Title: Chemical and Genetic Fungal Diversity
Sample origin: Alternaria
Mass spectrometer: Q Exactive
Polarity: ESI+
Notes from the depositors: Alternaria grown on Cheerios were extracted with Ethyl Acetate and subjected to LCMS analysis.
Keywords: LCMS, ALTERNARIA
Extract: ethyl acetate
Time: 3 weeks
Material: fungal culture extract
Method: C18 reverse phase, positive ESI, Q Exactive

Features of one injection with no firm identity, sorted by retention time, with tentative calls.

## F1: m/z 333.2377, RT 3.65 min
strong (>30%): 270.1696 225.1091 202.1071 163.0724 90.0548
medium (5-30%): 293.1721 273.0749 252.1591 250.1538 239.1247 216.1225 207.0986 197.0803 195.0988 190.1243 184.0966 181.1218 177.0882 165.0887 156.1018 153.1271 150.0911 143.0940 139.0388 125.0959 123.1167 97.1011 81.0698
Tentative composition C16H33N2O5+. Another ion of the same compound would help confirm this. Estimated probability 0.80.
Peak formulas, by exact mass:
  270.1696 = C14H24NO4+
  252.1591 = C14H22NO3+
  216.1225 = C10H18NO4+
  202.1071 = C9H16NO4+
  181.1218 = C11H17O2+
  156.1018 = C8H14NO2+
  153.1271 = C10H17O+
  150.0911 = C9H12NO+
  139.0388 = C7H7O3+
  125.0959 = C8H13O+
  123.1167 = C9H15+
  97.1011 = C7H13+
  90.0548 = C3H8NO2+
  81.0698 = C6H9+

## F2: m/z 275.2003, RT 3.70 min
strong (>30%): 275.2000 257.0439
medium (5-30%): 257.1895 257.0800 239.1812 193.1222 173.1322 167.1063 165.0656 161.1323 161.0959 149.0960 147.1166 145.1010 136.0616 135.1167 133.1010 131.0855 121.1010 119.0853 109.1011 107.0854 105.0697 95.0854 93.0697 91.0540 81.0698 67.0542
The ion is C18H27O2+. Likely class: Fatty Acyls. Estimated probability 1.00.
Peak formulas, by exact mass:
  275.2000 = precursor
  257.1895 = C18H25O+
  193.1222 = C12H17O2+
  173.1322 = C13H17+
  167.1063 = C10H15O2+
  161.1323 = C12H17+
  161.0959 = C11H13O+
  149.0960 = C10H13O+
  147.1166 = C11H15+
  145.1010 = C11H13+
  135.1167 = C10H15+
  133.1010 = C10H13+
  131.0855 = C10H11+
  119.0853 = C9H11+
  109.1011 = C8H13+
  107.0854 = C8H11+
  105.0697 = C8H9+
  95.0854 = C7H11+
  93.0697 = C7H9+
  91.0540 = C7H7+
  81.0698 = C6H9+
  67.0542 = C5H7+

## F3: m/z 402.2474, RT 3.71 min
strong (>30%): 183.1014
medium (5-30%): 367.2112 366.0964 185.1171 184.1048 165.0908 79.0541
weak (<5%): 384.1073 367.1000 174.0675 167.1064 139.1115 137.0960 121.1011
Tentative composition C20H36NO7+. Another ion of the same compound would help confirm this. Estimated probability 0.70.
Peak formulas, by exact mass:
  367.2112 = C20H31O6+
  185.1171 = C10H17O3+
  183.1014 = C10H15O3+
  165.0908 = C10H13O2+
  79.0541 = C6H7+
